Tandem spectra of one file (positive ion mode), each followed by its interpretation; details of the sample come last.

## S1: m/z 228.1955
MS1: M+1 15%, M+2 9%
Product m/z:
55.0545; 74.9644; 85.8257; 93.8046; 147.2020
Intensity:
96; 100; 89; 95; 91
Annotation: Composition C13H26NO2+; not identified further. This scan alone may not settle the call. Some main peaks are unassigned, so the spectrum may be mixed. Retention time: 6.6 min. Energy setting: 50.

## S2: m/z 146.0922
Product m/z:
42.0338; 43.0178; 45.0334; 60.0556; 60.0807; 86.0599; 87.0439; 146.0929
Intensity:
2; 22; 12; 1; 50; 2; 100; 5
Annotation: [M+H]+ of C5H11N3O2; best candidate, uncertain: 4-guanidinobutanoic acid, NC(N)=NCCCC(=O)O. The spectrum may be mixed. Retention time: 6.6 min. Energy setting: 50.
Candidates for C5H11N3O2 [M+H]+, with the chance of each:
- 4-guanidinobutanoic acid, NC(N)=NCCCC(=O)O 63%
- not listed 37%

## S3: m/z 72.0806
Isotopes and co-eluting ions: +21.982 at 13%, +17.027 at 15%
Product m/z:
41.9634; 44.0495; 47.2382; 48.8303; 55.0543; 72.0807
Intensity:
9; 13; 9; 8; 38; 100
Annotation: Losses from the precursor: NH3 to 55.0543, C2H4 to 44.0495. Likely formula C4H9N ([M+H]+, ion C4H10N+). Retention time: 6.6 min. Energy setting: 50.
Candidates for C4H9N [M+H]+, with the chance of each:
- Pyrrolidine, C1CCNC1 18%
- not listed 82%

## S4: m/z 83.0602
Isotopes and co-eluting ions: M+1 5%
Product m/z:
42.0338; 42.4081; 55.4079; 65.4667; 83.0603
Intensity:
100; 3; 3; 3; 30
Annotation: Composition C4H7N2+; not identified further. This scan alone may not settle the call. Retention time: 6.6 min. Energy setting: 50.

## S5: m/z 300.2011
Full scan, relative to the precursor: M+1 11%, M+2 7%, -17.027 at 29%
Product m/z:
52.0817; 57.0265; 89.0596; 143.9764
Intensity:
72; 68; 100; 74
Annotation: Composition C12H30NO7+; not identified further. This scan alone may not settle the call. Some main peaks are unassigned, so the spectrum may be mixed. Retention time: 6.6 min. Energy setting: 50.

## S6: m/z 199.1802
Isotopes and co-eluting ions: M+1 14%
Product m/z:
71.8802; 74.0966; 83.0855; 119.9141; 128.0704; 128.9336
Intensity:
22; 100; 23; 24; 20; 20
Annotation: Tentative composition C11H23N2O+. Retention time: 6.6 min. Energy setting: 50.
Candidates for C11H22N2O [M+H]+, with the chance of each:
- 1-butyl-3-cyclohexylurea, CCCCNC(=O)NC1CCCCC1 18%
- 1-cyclohexyl-3-(2-methylpropyl)urea, CC(C)CNC(=O)NC1CCCCC1 4%
- not listed 78%

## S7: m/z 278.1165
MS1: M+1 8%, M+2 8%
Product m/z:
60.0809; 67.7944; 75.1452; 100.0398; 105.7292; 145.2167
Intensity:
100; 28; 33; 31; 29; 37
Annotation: Tentative composition C10H20N3O4S+. This scan alone may not settle the call. Retention time: 6.6 min. Energy setting: 50.

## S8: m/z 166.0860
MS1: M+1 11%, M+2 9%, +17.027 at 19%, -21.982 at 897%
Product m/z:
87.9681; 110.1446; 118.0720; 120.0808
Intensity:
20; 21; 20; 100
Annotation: Losses from the precursor: CH2O2 to 120.0808. Likely formula C9H11NO2 ([M+H]+, ion C9H12NO2+). Retention time: 6.6 min. Energy setting: 50.
Candidates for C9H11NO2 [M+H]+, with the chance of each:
- Phenylalanine, NC(Cc1ccccc1)C(=O)O 14%
- not listed 86%

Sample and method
Organism: Homo sapiens (uninfected)
MS platform: Thermo Orbitrap Exploris 240
Material: red blood cells
Time: 8 h
Treatment: vehicle (DMSO)
Health: uninfected
Sample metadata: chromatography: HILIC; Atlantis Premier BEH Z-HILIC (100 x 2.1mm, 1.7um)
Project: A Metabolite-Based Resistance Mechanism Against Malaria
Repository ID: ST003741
